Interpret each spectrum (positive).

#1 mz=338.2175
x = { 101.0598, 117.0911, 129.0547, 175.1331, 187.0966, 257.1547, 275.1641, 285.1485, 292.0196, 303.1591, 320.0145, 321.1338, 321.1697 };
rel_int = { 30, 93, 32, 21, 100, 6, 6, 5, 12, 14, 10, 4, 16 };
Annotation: C15H32NO7+; most likely C15H28O7 as [M+NH4]+. No structure assigned. Estimated probability 0.90. Eluted at 454 s.

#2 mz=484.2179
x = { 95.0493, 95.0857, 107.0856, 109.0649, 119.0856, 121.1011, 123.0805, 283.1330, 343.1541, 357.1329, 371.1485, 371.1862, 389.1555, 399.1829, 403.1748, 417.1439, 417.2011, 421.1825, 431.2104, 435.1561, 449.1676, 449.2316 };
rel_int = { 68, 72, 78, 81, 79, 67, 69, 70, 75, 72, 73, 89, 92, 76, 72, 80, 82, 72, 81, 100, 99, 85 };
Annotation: Peaks explained: 371.1862 C22H27O5+, 371.1485 C21H23O6+, 343.1541 C20H23O5+, 119.0856 C9H11+, 109.0649 C7H9O+, 107.0856 C8H11+. Composition C23H34NO10+; not identified further. Estimated probability 0.99. Eluted at 454 s.

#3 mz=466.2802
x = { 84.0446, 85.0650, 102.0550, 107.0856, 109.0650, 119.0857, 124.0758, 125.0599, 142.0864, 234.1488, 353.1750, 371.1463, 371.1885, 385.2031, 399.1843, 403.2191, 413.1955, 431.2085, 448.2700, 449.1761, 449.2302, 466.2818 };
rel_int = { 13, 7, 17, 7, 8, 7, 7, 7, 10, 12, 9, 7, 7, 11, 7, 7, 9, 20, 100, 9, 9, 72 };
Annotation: Mass differences fit H2O to 448.2700. C25H40NO7+; most likely C25H39NO7 as [M+H]+. No structure assigned. Estimated probability 0.75. Eluted at 460 s.

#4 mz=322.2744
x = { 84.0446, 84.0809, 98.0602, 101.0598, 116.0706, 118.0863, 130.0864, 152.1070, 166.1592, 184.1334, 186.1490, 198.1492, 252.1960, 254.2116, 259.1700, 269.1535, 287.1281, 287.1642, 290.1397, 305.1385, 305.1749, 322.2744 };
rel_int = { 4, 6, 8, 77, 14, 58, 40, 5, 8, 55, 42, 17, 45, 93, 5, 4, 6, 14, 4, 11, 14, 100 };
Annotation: Mass differences fit C5H8 to 254.2116. C20H36NO2+; most likely C20H35NO2 as [M+H]+. No structure assigned. Estimated probability 0.89. Eluted at 463 s.

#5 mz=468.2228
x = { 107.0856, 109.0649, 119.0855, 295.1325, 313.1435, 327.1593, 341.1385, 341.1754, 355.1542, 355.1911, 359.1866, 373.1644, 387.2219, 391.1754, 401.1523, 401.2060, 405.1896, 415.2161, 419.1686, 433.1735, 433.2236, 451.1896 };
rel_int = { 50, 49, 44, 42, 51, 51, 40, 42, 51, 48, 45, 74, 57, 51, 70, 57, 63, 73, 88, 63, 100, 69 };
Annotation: C23H34NO9+; most likely C23H30O9 as [M+NH4]+. No structure assigned. Estimated probability 0.92. Eluted at 471 s.

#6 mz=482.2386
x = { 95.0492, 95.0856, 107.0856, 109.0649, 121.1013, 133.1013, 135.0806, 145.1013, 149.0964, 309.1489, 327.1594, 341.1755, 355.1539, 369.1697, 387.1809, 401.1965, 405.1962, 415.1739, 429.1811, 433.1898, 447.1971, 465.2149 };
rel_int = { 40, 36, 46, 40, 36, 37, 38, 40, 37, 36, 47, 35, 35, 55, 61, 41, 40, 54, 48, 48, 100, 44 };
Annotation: C24H36NO9+; most likely C24H32O9 as [M+NH4]+. No structure assigned. Estimated probability 0.97. Eluted at 471 s.

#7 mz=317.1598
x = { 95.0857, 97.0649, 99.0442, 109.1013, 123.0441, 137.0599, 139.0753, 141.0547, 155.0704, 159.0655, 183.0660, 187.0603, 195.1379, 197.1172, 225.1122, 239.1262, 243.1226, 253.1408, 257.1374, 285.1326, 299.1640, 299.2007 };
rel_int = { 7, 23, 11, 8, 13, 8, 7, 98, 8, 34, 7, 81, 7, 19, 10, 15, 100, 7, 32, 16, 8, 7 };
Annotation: Mass differences fit CH4O to 285.1326. C15H25O7+; most likely C15H24O7 as [M+H]+. No structure assigned. Estimated probability 0.90. Eluted at 472 s.

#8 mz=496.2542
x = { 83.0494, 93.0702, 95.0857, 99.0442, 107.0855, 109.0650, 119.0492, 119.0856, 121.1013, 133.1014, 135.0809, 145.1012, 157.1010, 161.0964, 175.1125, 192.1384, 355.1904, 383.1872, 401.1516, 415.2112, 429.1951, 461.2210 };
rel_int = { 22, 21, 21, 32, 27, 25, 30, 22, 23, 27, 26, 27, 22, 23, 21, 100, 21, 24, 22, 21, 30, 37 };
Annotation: Fragment formulas: 192.1384 C12H18NO+, 119.0492 C8H7O+, 107.0855 C8H11+, 99.0442 C5H7O2+. Ion formula probably C25H38NO9+. Estimated probability 0.72. Eluted at 473 s.

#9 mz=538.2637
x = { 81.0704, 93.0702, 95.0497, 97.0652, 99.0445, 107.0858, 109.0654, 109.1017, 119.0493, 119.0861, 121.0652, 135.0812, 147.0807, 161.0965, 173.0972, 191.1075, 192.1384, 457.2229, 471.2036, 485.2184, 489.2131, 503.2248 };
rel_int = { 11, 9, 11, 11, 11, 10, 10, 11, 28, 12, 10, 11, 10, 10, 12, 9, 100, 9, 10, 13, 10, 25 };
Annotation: Ion formula probably C27H40NO10+. This scan alone may not settle the call. Estimated probability 0.80. Eluted at 475 s.

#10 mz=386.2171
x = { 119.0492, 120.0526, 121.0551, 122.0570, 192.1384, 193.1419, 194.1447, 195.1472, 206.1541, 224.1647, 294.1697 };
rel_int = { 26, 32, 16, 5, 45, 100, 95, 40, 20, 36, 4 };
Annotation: Mass differences fit C6H10O5 to 224.1647, C6H12O6 to 206.1541. Composition C19H32NO7+; not identified further. This scan alone may not settle the call. Eluted at 477 s.

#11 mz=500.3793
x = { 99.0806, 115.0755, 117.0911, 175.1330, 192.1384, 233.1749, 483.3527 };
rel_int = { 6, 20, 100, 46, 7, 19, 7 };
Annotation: Main product ions: 175.1330 C9H19O3+, 117.0911 C6H13O2+. Likely PPG (8), CC(O)COC(C)COC(C)COC(C)COC(C)COC(C)COC(C)COC(C)CO (C24H50O9, [M+NH4]+). Estimated probability 0.76. Eluted at 478 s.
Candidates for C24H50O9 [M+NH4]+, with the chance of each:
- PPG (8), CC(O)COC(C)COC(C)COC(C)COC(C)COC(C)COC(C)COC(C)CO 76%
- OCCCOCCCOCCCOCCCOCCCOCCCOCCCOCCCO 5%
- CC(O)COC(C)COC(C)COC(C)COCC(C)OCC(C)OCC(C)OCC(C)O 4%
- something else 15%

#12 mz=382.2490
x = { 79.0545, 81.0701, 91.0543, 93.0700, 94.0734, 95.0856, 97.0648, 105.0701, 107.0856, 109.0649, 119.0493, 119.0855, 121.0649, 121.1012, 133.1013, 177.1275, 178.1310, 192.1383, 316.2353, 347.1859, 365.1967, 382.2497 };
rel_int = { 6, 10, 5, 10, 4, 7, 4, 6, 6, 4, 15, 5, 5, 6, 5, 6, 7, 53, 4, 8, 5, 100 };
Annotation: Tentative formulas, best first: C23H32N3O2+, score 0.57. Top candidate: [M+H]+ of C23H31N3O2. If C23H32N3O2+: assigned ions: 192.1383 C12H18NO+, 119.0493 C8H7O+. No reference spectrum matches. Eluted at 478 s.

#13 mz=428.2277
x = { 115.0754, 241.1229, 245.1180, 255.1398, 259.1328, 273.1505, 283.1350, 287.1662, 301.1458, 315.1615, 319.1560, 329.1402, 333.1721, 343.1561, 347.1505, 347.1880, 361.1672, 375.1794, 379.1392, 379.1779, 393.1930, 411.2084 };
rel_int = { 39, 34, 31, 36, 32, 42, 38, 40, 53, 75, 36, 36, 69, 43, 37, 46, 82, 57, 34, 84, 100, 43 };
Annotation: Composition C21H34NO8+; not identified further. This scan alone may not settle the call. Eluted at 479 s.

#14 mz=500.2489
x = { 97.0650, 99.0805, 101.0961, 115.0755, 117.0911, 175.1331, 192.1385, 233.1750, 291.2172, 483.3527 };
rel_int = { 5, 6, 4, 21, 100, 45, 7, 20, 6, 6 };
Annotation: Ion formula probably C24H38NO10+. This scan alone may not settle the call. Estimated probability 0.76. Eluted at 479 s.

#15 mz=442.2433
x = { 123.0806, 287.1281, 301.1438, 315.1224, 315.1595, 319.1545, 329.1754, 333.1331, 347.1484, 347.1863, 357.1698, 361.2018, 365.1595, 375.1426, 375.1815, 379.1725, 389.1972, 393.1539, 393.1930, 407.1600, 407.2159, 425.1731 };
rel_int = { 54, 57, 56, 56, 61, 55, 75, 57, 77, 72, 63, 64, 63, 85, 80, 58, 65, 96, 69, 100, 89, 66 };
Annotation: Main product ions: 389.1972 C22H29O6+, 375.1815 C21H27O6+, 361.2018 C21H29O5+, 347.1863 C20H27O5+, 347.1484 C19H23O6+, 329.1754 C20H25O4+. C22H36NO8+; most likely C22H32O8 as [M+NH4]+. No structure assigned. Estimated probability 0.94. Eluted at 480 s.

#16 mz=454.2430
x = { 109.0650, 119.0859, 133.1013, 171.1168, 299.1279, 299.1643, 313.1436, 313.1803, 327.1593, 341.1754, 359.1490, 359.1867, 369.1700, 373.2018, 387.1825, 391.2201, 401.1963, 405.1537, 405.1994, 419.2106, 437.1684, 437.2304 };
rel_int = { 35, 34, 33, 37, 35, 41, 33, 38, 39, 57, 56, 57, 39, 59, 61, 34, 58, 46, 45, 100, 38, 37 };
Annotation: Composition C23H36NO8+; not identified further. Estimated probability 1.00. Eluted at 481 s.

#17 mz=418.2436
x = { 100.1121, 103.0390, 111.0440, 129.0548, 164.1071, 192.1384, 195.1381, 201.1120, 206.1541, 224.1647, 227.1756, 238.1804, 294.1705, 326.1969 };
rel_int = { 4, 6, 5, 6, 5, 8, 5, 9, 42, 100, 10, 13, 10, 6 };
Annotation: Mass differences fit C6H12O6 to 238.1804. Ion formula probably C20H36NO8+. Estimated probability 0.74. Eluted at 482 s.

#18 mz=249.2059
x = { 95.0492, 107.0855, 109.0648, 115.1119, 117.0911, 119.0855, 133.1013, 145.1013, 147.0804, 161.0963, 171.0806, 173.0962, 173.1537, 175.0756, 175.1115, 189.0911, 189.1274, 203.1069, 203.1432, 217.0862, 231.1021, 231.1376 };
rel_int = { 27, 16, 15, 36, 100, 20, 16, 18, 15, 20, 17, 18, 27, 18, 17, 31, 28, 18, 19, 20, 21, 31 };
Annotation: C13H29O4+; most likely C13H28O4 as [M+H]+. No structure assigned. Eluted at 482 s.

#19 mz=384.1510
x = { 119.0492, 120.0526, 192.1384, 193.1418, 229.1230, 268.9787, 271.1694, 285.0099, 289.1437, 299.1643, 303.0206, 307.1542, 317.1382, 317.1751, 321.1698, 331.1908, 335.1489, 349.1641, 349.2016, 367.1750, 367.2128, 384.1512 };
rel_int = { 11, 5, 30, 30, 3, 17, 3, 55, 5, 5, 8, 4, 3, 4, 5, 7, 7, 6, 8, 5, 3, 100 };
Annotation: Reads as siloxane background ion. This scan alone may not settle the call. Estimated probability 0.93. Eluted at 484 s.

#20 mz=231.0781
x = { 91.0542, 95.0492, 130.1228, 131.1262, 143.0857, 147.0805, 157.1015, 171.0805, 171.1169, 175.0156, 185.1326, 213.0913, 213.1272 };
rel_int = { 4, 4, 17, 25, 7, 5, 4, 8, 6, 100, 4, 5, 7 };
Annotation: Mass differences fit C4H8 to 175.0156. Ion formula probably C12H16KO2+. This ion alone may not settle the call. Estimated probability 0.66. Eluted at 485 s.

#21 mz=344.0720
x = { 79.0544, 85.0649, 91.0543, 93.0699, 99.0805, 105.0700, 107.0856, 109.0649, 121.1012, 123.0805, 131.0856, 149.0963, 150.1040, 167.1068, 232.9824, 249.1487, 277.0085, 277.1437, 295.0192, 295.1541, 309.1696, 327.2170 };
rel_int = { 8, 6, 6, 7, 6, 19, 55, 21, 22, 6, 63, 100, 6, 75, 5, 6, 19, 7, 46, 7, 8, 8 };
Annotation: Low-mass fragments fit 131.0856 C10H11+, 121.1012 C9H13+, 109.0649 C7H9O+, 107.0856 C8H11+, 105.0700 C8H9+, 99.0805 C6H11O+, 93.0699 C7H9+, 79.0544 C6H7+. Tentative formulas, best first: C15H19ClNO4S+, score 0.08. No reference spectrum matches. Eluted at 489 s.

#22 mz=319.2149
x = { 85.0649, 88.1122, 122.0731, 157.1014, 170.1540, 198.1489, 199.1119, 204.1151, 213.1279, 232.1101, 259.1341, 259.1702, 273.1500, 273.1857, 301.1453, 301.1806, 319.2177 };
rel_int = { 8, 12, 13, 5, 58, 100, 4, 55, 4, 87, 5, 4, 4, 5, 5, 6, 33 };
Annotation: Low-mass fragments fit 170.1540 C10H20NO+, 88.1122 C5H14N+, 85.0649 C5H9O+. No confident formula. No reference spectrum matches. Eluted at 490 s.

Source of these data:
Source given for the study: environmental samples
MS platform: Q Exactive
Study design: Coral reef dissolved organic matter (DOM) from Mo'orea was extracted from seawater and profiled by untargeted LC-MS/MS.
Material: seawater DOM (PPL extract)
Method: Q Exactive LC-MS/MS, PPL extract
Setting: coral reef, Mo'orea
Dataset: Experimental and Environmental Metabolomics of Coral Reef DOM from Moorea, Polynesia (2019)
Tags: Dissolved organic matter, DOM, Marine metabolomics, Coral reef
